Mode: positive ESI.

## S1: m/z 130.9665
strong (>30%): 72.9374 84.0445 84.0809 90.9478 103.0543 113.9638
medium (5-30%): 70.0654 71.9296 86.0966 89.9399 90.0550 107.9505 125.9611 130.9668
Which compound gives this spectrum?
Probably not a sample metabolite as such: iron adduct ion, FeC2H5NO2+. Estimated probability 0.97. Elutes at 0.6 min.

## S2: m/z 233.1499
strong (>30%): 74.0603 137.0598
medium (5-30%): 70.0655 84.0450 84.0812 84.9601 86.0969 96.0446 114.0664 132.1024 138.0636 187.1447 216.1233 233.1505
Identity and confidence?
Ion C10H21N2O4+, likely [M+H]+ of C10H20N2O4; structure open. Class: Carboxylic acids and derivatives. Estimated probability 0.93. Elutes at 0.6 min.
Fragment ions: m/z 233.1505 precursor; m/z 216.1233 C10H18NO4+; m/z 187.1447 C9H19N2O2+; m/z 137.0598 C8H9O2+; m/z 132.1024 C6H14NO2+; m/z 96.0446 C5H6NO+; m/z 86.0969 C5H12N+; m/z 84.0812 C5H10N+; m/z 84.0450 C4H6NO+; m/z 74.0603 C3H8NO+; m/z 70.0655 C4H8N+
Structure candidates for C10H20N2O4 [M+H]+, most likely first: Threonylleucine, CC(C)CC(NC(=O)C(N)C(C)O)C(=O)O, p=0.30; Thr-Ile, CCC(C)C(NC(=O)C(N)C(C)O)C(=O)O, p=0.10; other, p=0.60

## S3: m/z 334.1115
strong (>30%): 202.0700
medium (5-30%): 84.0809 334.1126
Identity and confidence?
Tentative composition C12H17N5NaO5+. A better scan would help confirm this. Estimated probability 0.70. Elutes at 0.6 min.
Fragment ions: m/z 334.1126 precursor; m/z 202.0700 C7H9N5NaO+; m/z 84.0809 C5H10N+
Structure candidates for C12H17N5O5 [M+Na]+, most likely first: N2,N2-Dimethylguanosine, CN(C)c1nc2c(ncn2C2OC(CO)C(O)C2O)c(=O)[nH]1, p=0.21; other, p=0.79

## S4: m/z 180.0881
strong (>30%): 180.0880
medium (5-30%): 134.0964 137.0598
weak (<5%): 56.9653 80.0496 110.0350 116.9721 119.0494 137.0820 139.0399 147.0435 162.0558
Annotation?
Tentative composition C7H10N5O+. The call may need more than this one scan. Elutes at 0.6 min.

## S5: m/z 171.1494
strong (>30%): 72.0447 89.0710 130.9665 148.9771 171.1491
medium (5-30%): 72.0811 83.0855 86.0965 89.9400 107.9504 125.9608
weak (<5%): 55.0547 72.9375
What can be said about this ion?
Tentative composition C9H19N2O+. Some main peaks are unassigned, so the spectrum may be mixed. Elutes at 0.6 min.

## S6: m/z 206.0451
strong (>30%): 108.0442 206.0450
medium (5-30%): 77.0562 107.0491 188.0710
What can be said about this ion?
Ion C10H8NO4+, likely [M+H]+ of C10H7NO4; structure open. A better scan would help confirm this. Estimated probability 0.82. Elutes at 0.6 min.
Fragment ions: m/z 206.0450 precursor; m/z 108.0442 C6H6NO+; m/z 107.0491 C7H7O+
Structure candidates for C10H7NO4 [M+H]+, most likely first: xanthurenic acid, O=C(O)c1cc(O)c2cccc(O)c2n1, p=0.15; other, p=0.85

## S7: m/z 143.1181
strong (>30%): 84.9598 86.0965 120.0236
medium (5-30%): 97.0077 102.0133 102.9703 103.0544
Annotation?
Ion C7H15N2O+, likely [M+H]+ of C7H14N2O; structure open. Some main peaks are unassigned, so the spectrum may be mixed. Elutes at 0.6 min.

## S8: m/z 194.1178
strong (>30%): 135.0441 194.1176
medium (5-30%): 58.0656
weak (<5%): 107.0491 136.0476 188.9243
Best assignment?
[M]+ of C11H16NO2; best candidate, uncertain: (4-carboxyphenyl)methyl-trimethylazanium, C[N+](C)(C)Cc1ccc(C(=O)O)cc1. Estimated probability 0.57. Elutes at 0.6 min.
Fragment ions: m/z 194.1176 precursor; m/z 135.0441 C8H7O2+; m/z 107.0491 C7H7O+; m/z 58.0656 C3H8N+
Structure candidates for C11H16NO2 [M]+, most likely first: (4-carboxyphenyl)methyl-trimethylazanium, C[N+](C)(C)Cc1ccc(C(=O)O)cc1, p=0.57; (3-carboxyphenyl)methyl-trimethylazanium, C[N+](C)(C)Cc1cccc(C(=O)O)c1, p=0.06; other, p=0.37

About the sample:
Organism or sample type: Rattus
Acquired on: Q Exactive
Preparation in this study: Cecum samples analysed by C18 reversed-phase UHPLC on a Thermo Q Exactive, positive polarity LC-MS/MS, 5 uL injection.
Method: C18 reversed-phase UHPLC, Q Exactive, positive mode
Material: cecum
Dataset: SEED - Rat Cecum
